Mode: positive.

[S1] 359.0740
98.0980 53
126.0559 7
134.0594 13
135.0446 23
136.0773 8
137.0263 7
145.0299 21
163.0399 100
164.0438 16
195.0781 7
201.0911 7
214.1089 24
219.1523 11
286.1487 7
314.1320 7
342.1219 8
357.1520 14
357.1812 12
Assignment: Small ions: 136.0773 C8H10NO+, 126.0559 C6H8NO2+. It comes off at 3.4 min.

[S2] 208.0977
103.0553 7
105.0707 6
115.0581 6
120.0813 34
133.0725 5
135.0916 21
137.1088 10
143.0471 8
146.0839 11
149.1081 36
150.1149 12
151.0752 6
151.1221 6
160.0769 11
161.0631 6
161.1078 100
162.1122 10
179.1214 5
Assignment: Ion formula C11H14NO3+; adduct and structure open. Some main peaks are unassigned, so the spectrum may be mixed. It comes off at 3.4 min.

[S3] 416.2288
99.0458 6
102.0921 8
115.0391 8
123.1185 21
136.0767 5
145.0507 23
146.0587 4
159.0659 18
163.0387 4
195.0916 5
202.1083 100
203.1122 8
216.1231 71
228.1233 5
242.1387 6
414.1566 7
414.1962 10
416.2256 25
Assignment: Likely formula C20H33NO8 ([M+H]+, ion C20H34NO8+). A better scan would help confirm this. It comes off at 3.4 min.
Fragment ions: 102.0921 = C5H12NO+; 115.0391 = C5H7O3+; 123.1185 = C9H15+; 136.0767 = C8H10NO+; 145.0507 = C6H9O4+; 159.0659 = C7H11O4+; 202.1083 = C9H16NO4+; 228.1233 = C11H18NO4+; 416.2256 = precursor

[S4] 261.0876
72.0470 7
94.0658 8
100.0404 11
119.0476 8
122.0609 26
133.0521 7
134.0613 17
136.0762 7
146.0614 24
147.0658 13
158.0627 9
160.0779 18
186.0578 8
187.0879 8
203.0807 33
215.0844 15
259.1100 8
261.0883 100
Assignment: Tentative composition C13H13N2O4+. A better scan would help confirm this. It comes off at 3.5 min.

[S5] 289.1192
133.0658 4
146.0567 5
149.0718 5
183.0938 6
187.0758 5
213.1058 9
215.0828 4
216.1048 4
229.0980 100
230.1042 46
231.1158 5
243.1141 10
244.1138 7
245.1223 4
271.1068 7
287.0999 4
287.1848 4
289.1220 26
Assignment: Likely formula C15H16N2O4 ([M+H]+, ion C15H17N2O4+). A better scan would help confirm this. It comes off at 3.6 min.
Fragment ions: 133.0658 = C9H9O+; 149.0718 = C8H9N2O+; 187.0758 = C12H11O2+; 229.0980 = C13H13N2O2+; 243.1141 = C14H15N2O2+; 289.1220 = precursor

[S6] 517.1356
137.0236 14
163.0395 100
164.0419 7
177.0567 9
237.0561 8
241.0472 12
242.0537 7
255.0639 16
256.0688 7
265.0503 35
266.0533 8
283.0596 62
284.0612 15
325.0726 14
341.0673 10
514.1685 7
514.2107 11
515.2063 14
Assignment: Tentative composition C25H25O12+. Another ion of the same compound would help confirm this. It comes off at 3.6 min.
Fragment ions: 137.0236 = C7H5O3+; 163.0395 = C9H7O3+; 237.0561 = C15H9O3+; 265.0503 = C16H9O4+; 325.0726 = C18H13O6+; 341.0673 = C18H13O7+

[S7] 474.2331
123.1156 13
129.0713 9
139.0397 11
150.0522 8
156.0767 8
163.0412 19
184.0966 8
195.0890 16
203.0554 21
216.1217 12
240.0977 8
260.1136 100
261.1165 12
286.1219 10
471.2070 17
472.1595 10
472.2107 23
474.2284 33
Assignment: Small ions: 139.0397 C7H7O3+, 129.0713 C10H9+. It comes off at 3.6 min.

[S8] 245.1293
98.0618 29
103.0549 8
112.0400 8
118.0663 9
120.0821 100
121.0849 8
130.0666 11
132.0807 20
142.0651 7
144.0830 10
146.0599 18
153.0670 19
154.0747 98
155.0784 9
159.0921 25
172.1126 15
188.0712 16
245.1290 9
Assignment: Likely cyclo(L-Phe-D-Pro), O=C1NC(Cc2ccccc2)C(=O)N2CCCC12 or a close isomer (C14H16N2O2, [M+H]+). Likely class: Carboxylic acids and derivatives. It comes off at 3.7 min.
Possible structures for C14H16N2O2 [M+H]+ (probability): cyclo(L-Phe-D-Pro), O=C1NC(Cc2ccccc2)C(=O)N2CCCC12 (84%); 3-benzyl-6-propan-2-ylidenepiperazine-2,5-dione, CC(C)=C1NC(=O)C(Cc2ccccc2)NC1=O (3%); not listed (13%)
Fragment ions: 103.0549 = C8H7+; 112.0400 = C5H6NO2+; 118.0663 = C8H8N+; 120.0821 = C8H10N+; 130.0666 = C9H8N+; 132.0807 = C9H10N+; 142.0651 = C10H8N+; 153.0670 = C7H9N2O2+; 154.0747 = C7H10N2O2+•; 159.0921 = C10H11N2+; 172.1126 = C12H14N+; 188.0712 = C11H10NO2+; 245.1290 = precursor

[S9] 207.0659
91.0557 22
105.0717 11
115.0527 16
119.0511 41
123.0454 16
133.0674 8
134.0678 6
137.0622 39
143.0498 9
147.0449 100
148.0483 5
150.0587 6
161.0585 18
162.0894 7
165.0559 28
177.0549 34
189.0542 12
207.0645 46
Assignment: Ion formula C11H11O4+; adduct and structure open. A better scan would help confirm this. It comes off at 3.7 min.
Fragment ions: 91.0557 = C7H7+; 123.0454 = C7H7O2+; 143.0498 = C10H7O+; 147.0449 = C9H7O2+; 165.0559 = C9H9O3+; 177.0549 = C10H9O3+; 207.0645 = precursor

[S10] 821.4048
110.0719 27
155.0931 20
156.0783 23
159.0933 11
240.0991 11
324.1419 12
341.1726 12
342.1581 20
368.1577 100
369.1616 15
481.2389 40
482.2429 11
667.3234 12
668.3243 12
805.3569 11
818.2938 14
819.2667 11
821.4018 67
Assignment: Small ions: 155.0931 C6H11N4O+, 110.0719 C5H8N3+. It comes off at 3.7 min.

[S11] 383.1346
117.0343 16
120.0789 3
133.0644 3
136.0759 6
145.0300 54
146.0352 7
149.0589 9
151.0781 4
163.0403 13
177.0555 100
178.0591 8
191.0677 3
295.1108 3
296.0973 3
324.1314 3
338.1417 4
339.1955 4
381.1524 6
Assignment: Likely formula C18H22O9 ([M+H]+, ion C18H23O9+). A better scan would help confirm this. It comes off at 3.8 min.
Possible structures for C18H22O9 [M+H]+ (probability): Ethyl chlorogenate, CCOC(=O)C1(O)CC(O)C(O)C(OC(=O)C=Cc2ccc(O)c(O)c2)C1 (36%); Ethyl 4-O-caffeoylquinate, CCOC(=O)C1(O)CC(O)C(OC(=O)C=Cc2ccc(O)c(O)c2)C(O)C1 (5%); COC(=O)C1(O)CC(O)C(OC(=O)C=Cc2ccc(O)c(OC)c2)C(O)C1 (3%); not listed (56%)
Fragment ions: 117.0343 = C8H5O+; 145.0300 = C9H5O2+; 163.0403 = C9H7O3+; 177.0555 = C10H9O3+

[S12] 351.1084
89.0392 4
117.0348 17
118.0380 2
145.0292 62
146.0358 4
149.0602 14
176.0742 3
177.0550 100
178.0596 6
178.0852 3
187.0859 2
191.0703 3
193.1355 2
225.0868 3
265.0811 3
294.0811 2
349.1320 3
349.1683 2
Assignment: Ion formula C17H19O8+; adduct and structure open. It comes off at 3.9 min.
Possible structures (probability): 3-O-Feruloylquinic acid, COc1cc(C=CC(=O)OC2CC(O)(C(=O)O)CC(O)C2O)ccc1O as [M+H-H2O]+ (30%); 3-Feruloyl-1,5-quinolactone, COc1cc(C=CC(=O)OC2CC3(O)CC(OC3=O)C2O)ccc1O as [M+H]+ (10%); 4-Feruloyl-1,5-quinolactone, COc1cc(C=CC(=O)OC2C(O)CC3(O)CC2OC3=O)ccc1O as [M+H]+ (8%); 4-Feruloylquinic acid, COc1cc(C=CC(=O)OC2C(O)CC(O)(C(=O)O)CC2O)ccc1O as [M+H-H2O]+ (7%); COc1cc(C=CC(=O)OC2CC(C(=O)O)=CC(O)C2O)ccc1O as [M+H]+ (4%); not listed (41%)
Fragment ions: 89.0392 = C7H5+; 117.0348 = C8H5O+; 145.0292 = C9H5O2+; 149.0602 = C9H9O2+; 177.0550 = C10H9O3+

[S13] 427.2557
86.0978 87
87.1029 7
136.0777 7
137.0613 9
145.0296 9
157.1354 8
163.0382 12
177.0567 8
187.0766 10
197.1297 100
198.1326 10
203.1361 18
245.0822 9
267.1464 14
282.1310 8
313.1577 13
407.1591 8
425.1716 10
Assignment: Tentative composition C20H35N4O6+. It comes off at 4.0 min.
Fragment ions: 86.0978 = C5H12N+; 137.0613 = C8H9O2+; 145.0296 = C9H5O2+; 157.1354 = C8H17N2O+; 163.0382 = C7H5N3O2+•; 187.0766 = C12H11O2+; 197.1297 = C10H17N2O2+; 267.1464 = C12H19N4O3+; 313.1577 = C18H21N2O3+

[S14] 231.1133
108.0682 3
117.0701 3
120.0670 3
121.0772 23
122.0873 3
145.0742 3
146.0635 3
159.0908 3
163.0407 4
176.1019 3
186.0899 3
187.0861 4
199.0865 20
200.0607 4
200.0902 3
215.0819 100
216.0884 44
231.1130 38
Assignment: Tentative composition C13H15N2O2+. The call may need more than this one scan. It comes off at 4.0 min.
Fragment ions: 121.0772 = C7H9N2+; 215.0819 = C12H11N2O2+; 231.1130 = precursor

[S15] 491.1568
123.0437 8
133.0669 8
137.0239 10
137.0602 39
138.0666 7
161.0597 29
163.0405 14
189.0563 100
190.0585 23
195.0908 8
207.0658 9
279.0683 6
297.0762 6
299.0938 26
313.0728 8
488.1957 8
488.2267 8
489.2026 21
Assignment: Tentative composition C24H27O11+. It comes off at 4.0 min.
Fragment ions: 137.0239 = C7H5O3+; 137.0602 = C8H9O2+; 161.0597 = C10H9O2+; 163.0405 = C9H7O3+; 189.0563 = C11H9O3+; 207.0658 = C11H11O4+; 297.0762 = C17H13O5+; 299.0938 = C17H15O5+; 313.0728 = C17H13O6+

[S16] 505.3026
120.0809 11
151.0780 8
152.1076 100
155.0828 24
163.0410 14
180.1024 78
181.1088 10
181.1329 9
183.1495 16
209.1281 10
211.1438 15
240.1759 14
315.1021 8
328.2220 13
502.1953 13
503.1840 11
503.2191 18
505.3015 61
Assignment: Small ions: 155.0828 C7H11N2O2+, 120.0809 C8H10N+. It comes off at 4.1 min.

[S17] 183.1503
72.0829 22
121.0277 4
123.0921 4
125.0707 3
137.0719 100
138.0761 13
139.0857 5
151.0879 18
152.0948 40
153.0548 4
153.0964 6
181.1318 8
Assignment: Not annotated. It comes off at 4.1 min.

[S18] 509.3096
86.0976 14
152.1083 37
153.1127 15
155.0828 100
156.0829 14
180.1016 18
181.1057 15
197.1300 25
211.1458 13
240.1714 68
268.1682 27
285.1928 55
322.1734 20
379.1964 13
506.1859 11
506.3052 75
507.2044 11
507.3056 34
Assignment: Small ions: 155.0828 C7H11N2O2+, 152.1083 C9H14NO+, 86.0976 C5H12N+. It comes off at 4.1 min.

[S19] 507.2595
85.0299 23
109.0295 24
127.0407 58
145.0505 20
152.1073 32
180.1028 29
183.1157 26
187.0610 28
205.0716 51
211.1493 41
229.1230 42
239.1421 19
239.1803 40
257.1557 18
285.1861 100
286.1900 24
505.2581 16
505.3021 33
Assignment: Likely formula C27H38O9 ([M+H]+, ion C27H39O9+). It comes off at 4.3 min.
Fragment ions: 85.0299 = C4H5O2+; 109.0295 = C6H5O2+; 145.0505 = C6H9O4+; 187.0610 = C8H11O5+; 205.0716 = C8H13O6+; 211.1493 = C16H19+; 229.1230 = C15H17O2+; 239.1803 = C18H23+; 257.1557 = C17H21O2+; 285.1861 = C19H25O2+

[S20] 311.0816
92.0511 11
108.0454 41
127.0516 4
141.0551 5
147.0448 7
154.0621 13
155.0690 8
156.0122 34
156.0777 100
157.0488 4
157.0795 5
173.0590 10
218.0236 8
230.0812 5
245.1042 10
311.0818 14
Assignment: Likely Sulfadimethoxine, COc1cc(NS(=O)(=O)c2ccc(N)cc2)nc(OC)n1 (C12H14N4O4S, [M+H]+). Likely class: Benzene and substituted derivatives. It comes off at 4.4 min.
Possible structures for C12H14N4O4S [M+H]+ (probability): Sulfadimethoxine, COc1cc(NS(=O)(=O)c2ccc(N)cc2)nc(OC)n1 (78%); sulphamoprine, COc1cc(OC)nc(NS(=O)(=O)c2ccc(N)cc2)n1 (9%); Sulfadoxine, COc1ncnc(NS(=O)(=O)c2ccc(N)cc2)c1OC (5%); not listed (8%)
Fragment ions: 108.0454 = C6H6NO+; 141.0551 = C7H9O3+; 147.0448 = C9H7O2+; 154.0621 = C6H8N3O2+; 156.0122 = C6H6NO2S+; 156.0777 = C6H10N3O2+; 173.0590 = C9H7N3O+•; 218.0236 = C6H8N3O4S+; 245.1042 = C12H13N4O2+; 311.0818 = precursor

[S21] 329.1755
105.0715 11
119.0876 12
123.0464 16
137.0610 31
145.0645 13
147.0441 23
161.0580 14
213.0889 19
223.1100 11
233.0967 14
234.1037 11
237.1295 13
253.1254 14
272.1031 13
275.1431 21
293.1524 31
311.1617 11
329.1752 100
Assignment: Ion formula C20H25O4+; adduct and structure open. A better scan would help confirm this. It comes off at 4.4 min.

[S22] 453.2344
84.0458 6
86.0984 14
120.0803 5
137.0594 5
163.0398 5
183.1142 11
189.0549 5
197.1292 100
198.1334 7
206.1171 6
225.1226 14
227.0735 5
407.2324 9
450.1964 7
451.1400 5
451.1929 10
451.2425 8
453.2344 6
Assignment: Tentative composition C21H33N4O7+. It comes off at 4.5 min.
Fragment ions: 84.0458 = C4H6NO+; 163.0398 = C9H7O3+; 183.1142 = C9H15N2O2+; 189.0549 = C11H9O3+; 197.1292 = C10H17N2O2+; 407.2324 = C20H31N4O5+; 453.2344 = precursor

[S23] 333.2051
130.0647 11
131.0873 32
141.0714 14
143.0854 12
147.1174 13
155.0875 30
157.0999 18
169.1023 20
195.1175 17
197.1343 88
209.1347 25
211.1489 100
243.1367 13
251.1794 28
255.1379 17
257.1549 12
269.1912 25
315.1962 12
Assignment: Precursor loses H2O to 315.1962. Small ions: 147.1174 C11H15+. It comes off at 4.6 min.

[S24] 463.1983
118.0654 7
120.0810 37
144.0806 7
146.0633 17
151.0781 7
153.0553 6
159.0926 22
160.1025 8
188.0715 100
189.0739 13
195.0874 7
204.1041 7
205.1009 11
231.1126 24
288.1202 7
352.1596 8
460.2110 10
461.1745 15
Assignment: Tentative composition C25H27N4O5+. It comes off at 4.6 min.
Possible structures for C25H26N4O5 [M+H]+ (probability): O=C(CCC1NC(=O)C(Cc2ccccc2)NC1=O)NC(Cc1c[nH]c2ccccc12)C(=O)O (13%); CC(O)C(=O)NC(Cc1c[nH]c2ccccc12)C(=O)NC(Cc1c[nH]c2ccccc12)C(=O)O (in silico) (6%); not listed (81%)
Fragment ions: 118.0654 = C8H8N+; 120.0810 = C8H10N+; 153.0553 = C8H9O3+; 159.0926 = C10H11N2+; 188.0715 = C11H10NO2+; 204.1041 = C12H14NO2+

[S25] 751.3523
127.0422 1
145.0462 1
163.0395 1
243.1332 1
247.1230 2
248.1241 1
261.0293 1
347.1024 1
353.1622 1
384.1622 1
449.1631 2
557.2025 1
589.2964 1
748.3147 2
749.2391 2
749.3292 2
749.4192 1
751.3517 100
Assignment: Tentative composition C36H56NaO15+. A better scan would help confirm this. It comes off at 4.6 min.

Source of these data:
Source given for the study: food metagenome
Acquired on: maXis
Preparation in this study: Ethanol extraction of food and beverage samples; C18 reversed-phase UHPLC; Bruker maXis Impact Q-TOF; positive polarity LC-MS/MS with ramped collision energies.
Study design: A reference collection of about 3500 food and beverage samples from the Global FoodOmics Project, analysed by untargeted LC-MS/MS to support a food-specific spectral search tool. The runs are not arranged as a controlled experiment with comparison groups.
Extract: ethanol
Material: food and beverage
Method: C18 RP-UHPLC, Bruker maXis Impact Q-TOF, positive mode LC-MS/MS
Dataset: Global Foodomics dataset 3500
